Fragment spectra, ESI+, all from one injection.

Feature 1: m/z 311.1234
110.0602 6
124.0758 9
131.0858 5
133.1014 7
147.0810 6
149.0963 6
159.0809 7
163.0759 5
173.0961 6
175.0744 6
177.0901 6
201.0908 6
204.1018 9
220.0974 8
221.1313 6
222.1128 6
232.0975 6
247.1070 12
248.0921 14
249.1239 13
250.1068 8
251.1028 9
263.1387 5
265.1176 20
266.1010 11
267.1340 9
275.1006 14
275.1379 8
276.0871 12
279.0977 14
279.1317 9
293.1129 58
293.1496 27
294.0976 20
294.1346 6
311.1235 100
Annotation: Likely formula C14H18N2O6 ([M+H]+, ion C14H19N2O6+). Confidence 0.85. RT 141 s.
Peaks: m/z 110.0602 C6H8NO+ | m/z 124.0758 C7H10NO+ | m/z 131.0858 C10H11+ | m/z 133.1014 C10H13+ | m/z 147.0810 C10H11O+ | m/z 149.0963 C10H13O+ | m/z 159.0809 C11H11O+ | m/z 163.0759 C10H11O2+ | m/z 173.0961 C12H13O+ | m/z 201.0908 C13H13O2+ | m/z 204.1018 C12H14NO2+ | m/z 220.0974 C12H14NO3+ | m/z 222.1128 C12H16NO3+ | m/z 232.0975 C13H14NO3+ | m/z 248.0921 C13H14NO4+ | m/z 249.1239 C13H17N2O3+ | m/z 250.1068 C13H16NO4+ | m/z 251.1028 C12H15N2O4+ | m/z 265.1176 C13H17N2O4+ | m/z 267.1340 C13H19N2O4+ | m/z 276.0871 C14H14NO5+ | m/z 279.0977 C13H15N2O5+ | m/z 293.1129 C14H17N2O5+ | m/z 294.0976 C14H16NO6+ | m/z 311.1235 precursor

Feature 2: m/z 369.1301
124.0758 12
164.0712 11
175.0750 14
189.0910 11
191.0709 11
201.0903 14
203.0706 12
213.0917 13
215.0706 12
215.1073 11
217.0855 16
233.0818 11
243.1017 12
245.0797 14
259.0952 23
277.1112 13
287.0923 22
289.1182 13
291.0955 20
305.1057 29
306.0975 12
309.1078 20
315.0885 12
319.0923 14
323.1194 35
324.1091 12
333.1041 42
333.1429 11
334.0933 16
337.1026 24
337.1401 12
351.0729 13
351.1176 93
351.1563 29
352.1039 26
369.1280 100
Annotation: Best ion formula, uncertain: C16H21N2O8+. This scan alone may not settle the call. Confidence 0.85. RT 144 s.
Peaks: m/z 124.0758 C7H10NO+ | m/z 164.0712 C9H10NO2+ | m/z 175.0750 C11H11O2+ | m/z 189.0910 C12H13O2+ | m/z 191.0709 C11H11O3+ | m/z 201.0903 C13H13O2+ | m/z 203.0706 C12H11O3+ | m/z 213.0917 C14H13O2+ | m/z 215.0706 C13H11O3+ | m/z 215.1073 C14H15O2+ | m/z 217.0855 C13H13O3+ | m/z 233.0818 C13H13O4+ | m/z 243.1017 C15H15O3+ | m/z 289.1182 C15H17N2O4+ | m/z 291.0955 C11H17NO8+• | m/z 306.0975 C15H16NO6+ | m/z 309.1078 C14H17N2O6+ | m/z 319.0923 C15H15N2O6+ | m/z 324.1091 C15H18NO7+ | m/z 334.0933 C16H16NO7+ | m/z 337.1026 C15H17N2O7+ | m/z 352.1039 C16H18NO8+ | m/z 369.1280 precursor

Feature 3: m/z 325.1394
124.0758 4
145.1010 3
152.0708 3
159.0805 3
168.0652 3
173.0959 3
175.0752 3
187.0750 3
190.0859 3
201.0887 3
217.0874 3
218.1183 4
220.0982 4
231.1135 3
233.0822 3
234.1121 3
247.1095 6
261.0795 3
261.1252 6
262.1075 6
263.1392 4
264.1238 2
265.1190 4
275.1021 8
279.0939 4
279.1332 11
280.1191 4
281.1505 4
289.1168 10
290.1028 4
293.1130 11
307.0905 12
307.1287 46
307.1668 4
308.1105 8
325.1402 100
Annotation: Likely formula C15H20N2O6 ([M+H]+, ion C15H21N2O6+). Confidence 0.74. RT 146 s.
Peaks: m/z 124.0758 C7H10NO+ | m/z 145.1010 C11H13+ | m/z 152.0708 C8H10NO2+ | m/z 159.0805 C11H11O+ | m/z 168.0652 C8H10NO3+ | m/z 173.0959 C12H13O+ | m/z 175.0752 C11H11O2+ | m/z 187.0750 C12H11O2+ | m/z 190.0859 C11H12NO2+ | m/z 218.1183 C13H16NO2+ | m/z 231.1135 C13H15N2O2+ | m/z 234.1121 C13H16NO3+ | m/z 262.1075 C14H16NO4+ | m/z 263.1392 C14H19N2O3+ | m/z 264.1238 C14H18NO4+ | m/z 265.1190 C13H17N2O4+ | m/z 275.1021 C14H15N2O4+ | m/z 280.1191 C14H18NO5+ | m/z 281.1505 C14H21N2O4+ | m/z 290.1028 C15H16NO5+ | m/z 293.1130 C14H17N2O5+ | m/z 307.1287 C15H19N2O5+ | m/z 325.1402 precursor

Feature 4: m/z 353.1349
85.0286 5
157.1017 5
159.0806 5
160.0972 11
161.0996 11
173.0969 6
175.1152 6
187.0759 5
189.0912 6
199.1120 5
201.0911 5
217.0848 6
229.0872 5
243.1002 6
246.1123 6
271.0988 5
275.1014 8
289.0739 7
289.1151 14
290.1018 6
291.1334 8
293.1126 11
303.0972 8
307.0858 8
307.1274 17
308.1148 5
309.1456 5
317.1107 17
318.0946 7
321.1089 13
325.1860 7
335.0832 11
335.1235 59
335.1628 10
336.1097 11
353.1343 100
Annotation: Best ion formula, uncertain: C16H21N2O7+. Confidence 0.60. RT 146 s.
Peaks: m/z 85.0286 C4H5O2+ | m/z 157.1017 C12H13+ | m/z 159.0806 C11H11O+ | m/z 160.0972 C7H14NO3+ | m/z 173.0969 C12H13O+ | m/z 187.0759 C12H11O2+ | m/z 189.0912 C12H13O2+ | m/z 199.1120 C14H15O+ | m/z 201.0911 C13H13O2+ | m/z 246.1123 C14H16NO3+ | m/z 289.1151 C12H19NO7+• | m/z 290.1018 C15H16NO5+ | m/z 291.1334 C15H19N2O4+ | m/z 293.1126 C14H17N2O5+ | m/z 303.0972 C15H15N2O5+ | m/z 309.1456 C15H21N2O5+ | m/z 321.1089 C15H17N2O6+ | m/z 335.1235 C16H19N2O6+ | m/z 353.1343 precursor

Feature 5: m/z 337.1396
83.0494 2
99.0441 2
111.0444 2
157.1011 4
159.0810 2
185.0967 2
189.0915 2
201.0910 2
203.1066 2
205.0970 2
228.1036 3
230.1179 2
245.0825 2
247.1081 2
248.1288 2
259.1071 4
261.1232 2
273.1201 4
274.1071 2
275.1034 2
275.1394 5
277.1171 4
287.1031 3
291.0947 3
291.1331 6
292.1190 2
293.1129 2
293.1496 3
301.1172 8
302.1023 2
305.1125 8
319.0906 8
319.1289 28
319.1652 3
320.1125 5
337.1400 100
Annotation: Best ion formula, uncertain: C16H21N2O6+. Confidence 0.85. RT 146 s.
Peaks: m/z 83.0494 C5H7O+ | m/z 99.0441 C5H7O2+ | m/z 111.0444 C6H7O2+ | m/z 157.1011 C12H13+ | m/z 159.0810 C11H11O+ | m/z 185.0967 C13H13O+ | m/z 189.0915 C12H13O2+ | m/z 201.0910 C13H13O2+ | m/z 203.1066 C13H15O2+ | m/z 205.0970 C11H13N2O2+ | m/z 230.1179 C14H16NO2+ | m/z 247.1081 C13H15N2O3+ | m/z 248.1288 C14H18NO3+ | m/z 259.1071 C14H15N2O3+ | m/z 261.1232 C14H17N2O3+ | m/z 273.1201 C12H19NO6+• | m/z 274.1071 C15H16NO4+ | m/z 275.1034 C14H15N2O4+ | m/z 275.1394 C15H19N2O3+ | m/z 287.1031 C15H15N2O4+ | m/z 292.1190 C15H18NO5+ | m/z 293.1129 C14H17N2O5+ | m/z 293.1496 C15H21N2O4+ | m/z 302.1023 C16H16NO5+ | m/z 319.1289 C16H19N2O5+ | m/z 320.1125 C16H18NO6+ | m/z 337.1400 precursor

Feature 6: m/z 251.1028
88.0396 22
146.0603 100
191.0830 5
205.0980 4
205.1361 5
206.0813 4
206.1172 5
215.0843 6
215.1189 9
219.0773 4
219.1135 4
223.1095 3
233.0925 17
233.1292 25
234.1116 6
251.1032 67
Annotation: Likely formula C12H14N2O4 ([M+H]+, ion C12H15N2O4+). Confidence 0.75. RT 147 s.
Peaks: m/z 88.0396 C3H6NO2+ | m/z 146.0603 C9H8NO+ | m/z 205.0980 C11H13N2O2+ | m/z 219.0773 C11H11N2O3+ | m/z 233.0925 C12H13N2O3+ | m/z 251.1032 precursor
Candidates for C12H14N2O4 [M+H]+, with the chance of each: 0.10 COC(=O)C(N)CC1(O)C(=O)Nc2ccccc21 (in silico) | 0.90 other

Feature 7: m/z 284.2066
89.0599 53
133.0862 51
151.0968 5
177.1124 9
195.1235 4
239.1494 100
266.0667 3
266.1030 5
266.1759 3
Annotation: [M+NH4]+ of C12H26O6; best candidate, uncertain: 3,6,9,12,15-Pentaoxaheptadecan-1-ol, CCOCCOCCOCCOCCOCCO. Class: Organooxygen compounds. Confidence 0.53. RT 147 s.
Peaks: m/z 89.0599 C4H9O2+ | m/z 133.0862 C6H13O3+ | m/z 151.0968 C6H15O4+ | m/z 239.1494 C10H23O6+
Candidates for C12H26O6 [M+NH4]+, with the chance of each: 0.53 3,6,9,12,15-Pentaoxaheptadecan-1-ol, CCOCCOCCOCCOCCOCCO | 0.47 other

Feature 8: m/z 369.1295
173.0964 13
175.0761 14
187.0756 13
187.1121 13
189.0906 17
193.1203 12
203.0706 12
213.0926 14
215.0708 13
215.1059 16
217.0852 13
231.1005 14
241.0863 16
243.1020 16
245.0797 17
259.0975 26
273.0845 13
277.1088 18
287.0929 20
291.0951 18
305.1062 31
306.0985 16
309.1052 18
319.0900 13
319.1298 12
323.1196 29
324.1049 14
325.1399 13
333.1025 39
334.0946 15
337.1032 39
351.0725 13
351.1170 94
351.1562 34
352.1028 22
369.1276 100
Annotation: Mass differences fit NH3 to 352.1028, CH4O to 337.1032, CO2 to 325.1399. RT 151 s.

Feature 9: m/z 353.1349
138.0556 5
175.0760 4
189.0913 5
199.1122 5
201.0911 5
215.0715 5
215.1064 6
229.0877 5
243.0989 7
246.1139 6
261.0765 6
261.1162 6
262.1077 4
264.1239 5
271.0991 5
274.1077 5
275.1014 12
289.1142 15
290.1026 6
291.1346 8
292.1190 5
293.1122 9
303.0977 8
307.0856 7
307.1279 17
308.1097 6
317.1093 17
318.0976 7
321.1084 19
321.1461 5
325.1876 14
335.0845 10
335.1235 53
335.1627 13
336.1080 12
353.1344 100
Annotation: Best ion formula, uncertain: C16H21N2O7+. RT 152 s.

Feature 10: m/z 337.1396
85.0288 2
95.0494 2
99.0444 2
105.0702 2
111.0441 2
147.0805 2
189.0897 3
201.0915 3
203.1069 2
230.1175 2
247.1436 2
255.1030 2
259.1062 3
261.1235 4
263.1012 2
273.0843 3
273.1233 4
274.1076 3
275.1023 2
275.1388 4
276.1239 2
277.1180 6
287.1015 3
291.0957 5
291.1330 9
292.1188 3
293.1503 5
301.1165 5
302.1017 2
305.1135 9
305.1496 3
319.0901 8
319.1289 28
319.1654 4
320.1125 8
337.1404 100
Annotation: Best ion formula, uncertain: C16H21N2O6+. Confidence 0.85. RT 153 s.
Peaks: m/z 85.0288 C4H5O2+ | m/z 95.0494 C6H7O+ | m/z 99.0444 C5H7O2+ | m/z 105.0702 C8H9+ | m/z 111.0441 C6H7O2+ | m/z 147.0805 C10H11O+ | m/z 201.0915 C13H13O2+ | m/z 203.1069 C13H15O2+ | m/z 230.1175 C14H16NO2+ | m/z 247.1436 C14H19N2O2+ | m/z 259.1062 C11H17NO6+• | m/z 261.1235 C14H17N2O3+ | m/z 273.1233 C15H17N2O3+ | m/z 274.1076 C15H16NO4+ | m/z 275.1023 C14H15N2O4+ | m/z 275.1388 C15H19N2O3+ | m/z 276.1239 C15H18NO4+ | m/z 277.1180 C14H17N2O4+ | m/z 292.1188 C15H18NO5+ | m/z 293.1503 C15H21N2O4+ | m/z 302.1017 C16H16NO5+ | m/z 305.1135 C15H17N2O5+ | m/z 319.1289 C16H19N2O5+ | m/z 320.1125 C16H18NO6+ | m/z 337.1404 precursor

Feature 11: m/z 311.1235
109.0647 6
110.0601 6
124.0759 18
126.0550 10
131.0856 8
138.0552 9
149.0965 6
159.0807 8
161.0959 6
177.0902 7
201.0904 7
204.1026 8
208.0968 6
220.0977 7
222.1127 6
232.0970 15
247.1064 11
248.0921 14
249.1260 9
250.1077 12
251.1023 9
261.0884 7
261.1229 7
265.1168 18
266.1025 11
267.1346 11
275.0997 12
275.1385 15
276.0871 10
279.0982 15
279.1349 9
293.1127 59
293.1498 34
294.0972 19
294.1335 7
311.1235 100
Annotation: Tentatively NC(=O)CCC(NC(Cc1ccc(O)cc1)C(=O)O)C(=O)O or a related isomer (C14H18N2O6, [M+H]+). Class: Carboxylic acids and derivatives. This scan alone may not settle the call. Confidence 0.52. RT 153 s.
Peaks: m/z 109.0647 C7H9O+ | m/z 110.0601 C6H8NO+ | m/z 124.0759 C7H10NO+ | m/z 126.0550 C6H8NO2+ | m/z 131.0856 C10H11+ | m/z 138.0552 C7H8NO2+ | m/z 149.0965 C10H13O+ | m/z 159.0807 C11H11O+ | m/z 161.0959 C11H13O+ | m/z 201.0904 C13H13O2+ | m/z 204.1026 C12H14NO2+ | m/z 208.0968 C11H14NO3+ | m/z 220.0977 C12H14NO3+ | m/z 222.1127 C12H16NO3+ | m/z 232.0970 C13H14NO3+ | m/z 248.0921 C13H14NO4+ | m/z 250.1077 C13H16NO4+ | m/z 251.1023 C12H15N2O4+ | m/z 266.1025 C13H16NO5+ | m/z 267.1346 C13H19N2O4+ | m/z 276.0871 C14H14NO5+ | m/z 279.0982 C13H15N2O5+ | m/z 293.1127 C14H17N2O5+ | m/z 294.0972 C14H16NO6+ | m/z 311.1235 precursor
Candidates for C14H18N2O6 [M+H]+, with the chance of each: 0.16 NC(=O)CCC(NC(Cc1ccc(O)cc1)C(=O)O)C(=O)O | 0.84 other

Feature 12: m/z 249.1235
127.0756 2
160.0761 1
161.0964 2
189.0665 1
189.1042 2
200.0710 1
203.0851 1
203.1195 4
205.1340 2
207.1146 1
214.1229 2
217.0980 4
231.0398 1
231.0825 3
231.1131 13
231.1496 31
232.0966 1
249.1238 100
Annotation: The ion is C13H17N2O3+. RT 154 s.

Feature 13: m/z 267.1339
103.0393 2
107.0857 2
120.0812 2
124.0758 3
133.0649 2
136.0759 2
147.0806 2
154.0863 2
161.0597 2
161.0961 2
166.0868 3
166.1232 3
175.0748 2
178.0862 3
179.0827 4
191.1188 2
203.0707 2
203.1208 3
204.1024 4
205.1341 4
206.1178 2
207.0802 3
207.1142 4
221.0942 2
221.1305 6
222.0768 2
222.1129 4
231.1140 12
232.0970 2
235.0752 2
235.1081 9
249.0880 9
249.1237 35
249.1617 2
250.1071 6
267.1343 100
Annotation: Likely formula C13H18N2O4 ([M+H]+, ion C13H19N2O4+). Confidence 0.74. RT 154 s.
Peaks: m/z 103.0393 C4H7O3+ | m/z 107.0857 C8H11+ | m/z 120.0812 C8H10N+ | m/z 124.0758 C7H10NO+ | m/z 133.0649 C9H9O+ | m/z 136.0759 C8H10NO+ | m/z 147.0806 C10H11O+ | m/z 154.0863 C8H12NO2+ | m/z 161.0597 C10H9O2+ | m/z 161.0961 C11H13O+ | m/z 166.0868 C9H12NO2+ | m/z 166.1232 C10H16NO+ | m/z 175.0748 C11H11O2+ | m/z 178.0862 C10H12NO2+ | m/z 179.0827 C9H11N2O2+ | m/z 191.1188 C11H15N2O+ | m/z 203.0707 C12H11O3+ | m/z 204.1024 C12H14NO2+ | m/z 205.1341 C12H17N2O+ | m/z 206.1178 C12H16NO2+ | m/z 222.0768 C11H12NO4+ | m/z 222.1129 C12H16NO3+ | m/z 231.1140 C13H15N2O2+ | m/z 232.0970 C13H14NO3+ | m/z 235.1081 C12H15N2O3+ | m/z 249.1237 C13H17N2O3+ | m/z 250.1071 C13H16NO4+ | m/z 267.1343 precursor

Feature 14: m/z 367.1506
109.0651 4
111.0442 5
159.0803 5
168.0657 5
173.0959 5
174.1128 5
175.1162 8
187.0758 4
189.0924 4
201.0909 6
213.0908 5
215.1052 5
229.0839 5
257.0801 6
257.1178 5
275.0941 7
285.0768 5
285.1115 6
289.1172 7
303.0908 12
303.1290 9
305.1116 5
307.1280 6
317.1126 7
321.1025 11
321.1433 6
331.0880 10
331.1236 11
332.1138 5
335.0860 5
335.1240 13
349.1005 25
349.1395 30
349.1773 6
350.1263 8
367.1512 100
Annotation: Mass differences fit H2O to 349.1395, CH4O to 335.1240, H2O + NH3 to 332.1138. Small ions: 174.1128 C8H16NO3+, 168.0657 C8H10NO3+, 159.0803 C11H11O+, 111.0442 C6H7O2+, 109.0651 C7H9O+. RT 155 s.

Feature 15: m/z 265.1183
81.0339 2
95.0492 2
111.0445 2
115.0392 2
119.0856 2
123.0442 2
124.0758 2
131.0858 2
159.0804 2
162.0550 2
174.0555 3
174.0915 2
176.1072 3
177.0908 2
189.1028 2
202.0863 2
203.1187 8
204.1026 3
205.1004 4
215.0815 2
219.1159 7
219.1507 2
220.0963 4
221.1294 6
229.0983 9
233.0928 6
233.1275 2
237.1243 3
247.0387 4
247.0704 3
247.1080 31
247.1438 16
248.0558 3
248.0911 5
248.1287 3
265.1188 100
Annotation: Best ion formula, uncertain: C13H17N2O4+. Confidence 0.75. RT 155 s.
Peaks: m/z 81.0339 C5H5O+ | m/z 95.0492 C6H7O+ | m/z 111.0445 C6H7O2+ | m/z 115.0392 C5H7O3+ | m/z 119.0856 C9H11+ | m/z 123.0442 C7H7O2+ | m/z 124.0758 C7H10NO+ | m/z 131.0858 C10H11+ | m/z 159.0804 C11H11O+ | m/z 162.0550 C9H8NO2+ | m/z 174.0555 C10H8NO2+ | m/z 174.0915 C11H12NO+ | m/z 176.1072 C11H14NO+ | m/z 177.0908 C11H13O2+ | m/z 189.1028 C11H13N2O+ | m/z 202.0863 C12H12NO2+ | m/z 203.1187 C12H15N2O+ | m/z 204.1026 C12H14NO2+ | m/z 215.0815 C12H11N2O2+ | m/z 220.0963 C12H14NO3+ | m/z 221.1294 C12H17N2O2+ | m/z 229.0983 C13H13N2O2+ | m/z 233.0928 C12H13N2O3+ | m/z 237.1243 C12H17N2O3+ | m/z 247.1080 C13H15N2O3+ | m/z 248.0911 C13H14NO4+ | m/z 265.1188 precursor

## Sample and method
Source given for the study: environmental samples
Instrument: Q-Exactive
Preparation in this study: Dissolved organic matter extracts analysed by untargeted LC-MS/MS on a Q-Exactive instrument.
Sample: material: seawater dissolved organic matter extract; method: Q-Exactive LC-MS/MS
Project: DOM Scripps Pier - 02162016
MassIVE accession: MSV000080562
